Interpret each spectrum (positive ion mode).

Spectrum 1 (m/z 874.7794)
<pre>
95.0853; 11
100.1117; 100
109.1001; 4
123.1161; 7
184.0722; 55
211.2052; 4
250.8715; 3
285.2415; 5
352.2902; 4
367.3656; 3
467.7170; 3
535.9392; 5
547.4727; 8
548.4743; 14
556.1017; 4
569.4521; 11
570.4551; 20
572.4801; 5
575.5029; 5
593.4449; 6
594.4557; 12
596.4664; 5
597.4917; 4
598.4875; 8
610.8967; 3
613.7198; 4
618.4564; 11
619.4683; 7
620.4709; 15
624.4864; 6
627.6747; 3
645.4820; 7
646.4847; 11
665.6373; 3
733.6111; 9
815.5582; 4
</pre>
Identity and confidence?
Small ions: 123.1161 C9H15+, 100.1117 C6H14N+, 95.0853 C7H11+. Formula: undetermined. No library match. Retention time: 67.8 min.

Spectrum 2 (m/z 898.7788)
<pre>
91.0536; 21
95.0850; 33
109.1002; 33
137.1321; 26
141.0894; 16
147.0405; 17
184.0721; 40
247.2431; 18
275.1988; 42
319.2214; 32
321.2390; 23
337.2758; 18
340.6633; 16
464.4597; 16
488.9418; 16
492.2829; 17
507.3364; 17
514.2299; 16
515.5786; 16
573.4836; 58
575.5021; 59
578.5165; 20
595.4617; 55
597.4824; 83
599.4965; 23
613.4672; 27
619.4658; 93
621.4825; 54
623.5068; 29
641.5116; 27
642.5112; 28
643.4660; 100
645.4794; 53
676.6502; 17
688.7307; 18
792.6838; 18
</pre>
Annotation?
Small ions: 137.1321 C10H17+, 109.1002 C8H13+, 95.0850 C7H11+, 91.0536 C7H7+. Formula: undetermined. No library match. Retention time: 68.1 min.

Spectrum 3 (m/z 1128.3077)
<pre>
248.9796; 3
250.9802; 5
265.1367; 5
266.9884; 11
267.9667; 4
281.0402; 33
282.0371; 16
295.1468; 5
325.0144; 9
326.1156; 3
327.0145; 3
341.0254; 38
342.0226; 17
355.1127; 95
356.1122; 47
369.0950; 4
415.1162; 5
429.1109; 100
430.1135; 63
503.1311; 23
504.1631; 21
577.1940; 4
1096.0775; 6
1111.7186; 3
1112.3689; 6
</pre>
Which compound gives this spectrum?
Likely siloxane background ion. A better scan would help confirm this. Confidence 0.93. Retention time: 68.2 min.

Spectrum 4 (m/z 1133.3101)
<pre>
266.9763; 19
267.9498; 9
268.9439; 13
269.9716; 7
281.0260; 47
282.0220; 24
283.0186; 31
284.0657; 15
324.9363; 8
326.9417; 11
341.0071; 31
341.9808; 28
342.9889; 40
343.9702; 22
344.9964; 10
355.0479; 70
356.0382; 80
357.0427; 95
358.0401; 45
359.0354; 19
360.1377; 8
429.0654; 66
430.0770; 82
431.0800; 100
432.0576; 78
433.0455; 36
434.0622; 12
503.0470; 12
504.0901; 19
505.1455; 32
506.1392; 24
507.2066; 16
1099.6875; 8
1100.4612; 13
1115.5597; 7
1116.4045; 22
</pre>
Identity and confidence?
Likely siloxane background ion. A better scan would help confirm this. Confidence 0.93. Retention time: 68.2 min.

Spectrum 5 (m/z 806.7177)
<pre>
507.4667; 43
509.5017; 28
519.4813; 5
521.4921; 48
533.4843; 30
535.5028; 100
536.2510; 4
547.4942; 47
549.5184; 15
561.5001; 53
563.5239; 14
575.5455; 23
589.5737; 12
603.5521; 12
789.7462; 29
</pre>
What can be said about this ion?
Ion formula probably C50H96NO6+. Retention time: 68.3 min.

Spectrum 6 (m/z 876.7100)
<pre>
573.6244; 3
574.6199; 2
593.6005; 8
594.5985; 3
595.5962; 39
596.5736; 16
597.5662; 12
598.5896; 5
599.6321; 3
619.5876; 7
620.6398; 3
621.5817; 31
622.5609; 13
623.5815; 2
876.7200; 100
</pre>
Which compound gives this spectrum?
Ion formula probably C55H96NaO6+. What was isolated is the M+1 isotope of that ion. Confidence 0.81. Retention time: 68.3 min.

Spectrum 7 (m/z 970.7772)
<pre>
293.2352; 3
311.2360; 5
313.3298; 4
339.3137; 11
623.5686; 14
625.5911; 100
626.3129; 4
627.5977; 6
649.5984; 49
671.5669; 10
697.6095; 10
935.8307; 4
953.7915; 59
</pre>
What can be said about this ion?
Ion formula probably C63H104NO6+. Confidence 0.84. Retention time: 68.4 min.
Assigned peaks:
  697.6095 = C46H81O4+
  625.5911 = C43H77O2+
  311.2360 = C22H31O+

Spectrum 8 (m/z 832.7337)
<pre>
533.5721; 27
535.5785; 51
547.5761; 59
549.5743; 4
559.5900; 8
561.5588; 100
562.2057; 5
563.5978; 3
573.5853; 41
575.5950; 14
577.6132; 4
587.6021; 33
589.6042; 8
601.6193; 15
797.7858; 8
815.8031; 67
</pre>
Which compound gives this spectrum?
Ion formula probably C52H98NO6+. Retention time: 68.4 min.
Assigned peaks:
  561.5588 = C38H73O2+
  547.5761 = C38H75O+
  535.5785 = C37H75O+

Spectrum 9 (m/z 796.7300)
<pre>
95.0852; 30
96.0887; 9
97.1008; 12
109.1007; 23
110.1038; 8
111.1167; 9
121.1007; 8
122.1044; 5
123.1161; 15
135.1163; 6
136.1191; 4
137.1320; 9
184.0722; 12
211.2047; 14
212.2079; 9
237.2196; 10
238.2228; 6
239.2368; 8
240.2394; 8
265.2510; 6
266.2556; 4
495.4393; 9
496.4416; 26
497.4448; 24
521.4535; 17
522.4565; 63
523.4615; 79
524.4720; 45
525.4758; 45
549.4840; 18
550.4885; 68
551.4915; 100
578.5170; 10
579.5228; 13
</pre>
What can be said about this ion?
Small ions: 137.1320 C10H17+, 135.1163 C10H15+, 123.1161 C9H15+, 121.1007 C9H13+, 111.1167 C8H15+, 109.1007 C8H13+, 97.1008 C7H13+, 95.0852 C7H11+. Formula: undetermined. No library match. Retention time: 68.7 min.

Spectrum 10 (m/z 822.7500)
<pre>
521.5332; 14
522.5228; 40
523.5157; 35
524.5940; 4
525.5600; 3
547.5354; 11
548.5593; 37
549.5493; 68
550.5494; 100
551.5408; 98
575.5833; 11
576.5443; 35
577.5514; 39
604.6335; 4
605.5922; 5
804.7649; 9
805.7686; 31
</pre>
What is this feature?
Ion formula probably C51H100NO6+. Retention time: 68.7 min.

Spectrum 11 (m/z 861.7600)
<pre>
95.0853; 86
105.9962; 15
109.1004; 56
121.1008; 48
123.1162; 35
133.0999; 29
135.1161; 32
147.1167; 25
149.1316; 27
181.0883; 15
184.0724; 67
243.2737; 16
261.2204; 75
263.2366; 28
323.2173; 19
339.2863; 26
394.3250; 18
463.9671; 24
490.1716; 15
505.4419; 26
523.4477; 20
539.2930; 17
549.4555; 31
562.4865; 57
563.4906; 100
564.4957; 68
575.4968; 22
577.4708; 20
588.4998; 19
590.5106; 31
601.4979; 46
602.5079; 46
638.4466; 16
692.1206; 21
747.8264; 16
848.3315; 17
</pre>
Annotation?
Small ions: 149.1316 C11H17+, 147.1167 C11H15+, 135.1161 C10H15+, 133.0999 C10H13+, 123.1162 C9H15+, 121.1008 C9H13+, 109.1004 C8H13+, 95.0853 C7H11+. Formula: undetermined. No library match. Retention time: 68.7 min.

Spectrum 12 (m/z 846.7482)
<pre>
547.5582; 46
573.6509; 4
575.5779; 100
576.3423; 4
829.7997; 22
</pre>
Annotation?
Ion formula probably C53H100NO6+. A better scan would help confirm this. Retention time: 68.8 min.

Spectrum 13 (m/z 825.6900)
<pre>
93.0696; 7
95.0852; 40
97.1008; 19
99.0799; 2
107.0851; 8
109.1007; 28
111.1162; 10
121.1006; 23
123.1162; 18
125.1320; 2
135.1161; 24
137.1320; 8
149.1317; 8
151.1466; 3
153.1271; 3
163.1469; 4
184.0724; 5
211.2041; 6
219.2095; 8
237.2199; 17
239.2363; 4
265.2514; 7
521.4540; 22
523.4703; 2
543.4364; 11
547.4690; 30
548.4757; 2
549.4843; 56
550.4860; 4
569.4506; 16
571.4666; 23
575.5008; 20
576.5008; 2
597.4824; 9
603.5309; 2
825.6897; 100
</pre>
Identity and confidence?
Ion formula probably C51H94NaO6+. Retention time: 68.8 min.
Assigned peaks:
  825.6897 = C51H94NaO6+ precursor
  597.4824 = C37H66NaO4+
  571.4666 = C35H64NaO4+
  569.4506 = C35H62NaO4+
  265.2514 = C18H33O+
  239.2363 = C16H31O+
  237.2199 = C16H29O+
  219.2095 = C16H27+
  211.2041 = C14H27O+
  163.1469 = C12H19+
  153.1271 = C10H17O+
  151.1466 = C11H19+
  149.1317 = C11H17+
  137.1320 = C10H17+
  135.1161 = C10H15+
  125.1320 = C9H17+
  123.1162 = C9H15+
  121.1006 = C9H13+
  111.1162 = C8H15+
  109.1007 = C8H13+
  107.0851 = C8H11+
  97.1008 = C7H13+
  95.0852 = C7H11+
  93.0696 = C7H9+

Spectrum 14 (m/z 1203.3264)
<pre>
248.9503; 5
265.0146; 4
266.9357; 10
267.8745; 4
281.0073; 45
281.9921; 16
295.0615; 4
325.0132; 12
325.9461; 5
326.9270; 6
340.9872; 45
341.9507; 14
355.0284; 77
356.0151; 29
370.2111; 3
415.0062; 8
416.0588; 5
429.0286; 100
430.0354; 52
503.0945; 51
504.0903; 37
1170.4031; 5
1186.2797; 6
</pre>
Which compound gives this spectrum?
Likely siloxane background ion. A better scan would help confirm this. Confidence 0.93. Retention time: 68.8 min.

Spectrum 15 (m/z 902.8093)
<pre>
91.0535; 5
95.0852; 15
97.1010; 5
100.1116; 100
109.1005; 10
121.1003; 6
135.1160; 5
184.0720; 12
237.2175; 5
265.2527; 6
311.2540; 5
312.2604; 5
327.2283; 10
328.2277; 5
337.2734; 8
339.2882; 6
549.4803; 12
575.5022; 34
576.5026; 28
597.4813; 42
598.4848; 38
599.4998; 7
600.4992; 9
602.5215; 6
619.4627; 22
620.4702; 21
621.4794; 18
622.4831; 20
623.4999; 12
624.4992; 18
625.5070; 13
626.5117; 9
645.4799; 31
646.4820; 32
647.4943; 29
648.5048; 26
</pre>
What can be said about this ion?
Composition C57H108NO6+; not identified further. A better scan would help confirm this. Retention time: 68.8 min.

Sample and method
Species: Mus musculus
Mass spectrometer: LTQ Orbitrap Velos
Material: lung
Time: 2 days
Method: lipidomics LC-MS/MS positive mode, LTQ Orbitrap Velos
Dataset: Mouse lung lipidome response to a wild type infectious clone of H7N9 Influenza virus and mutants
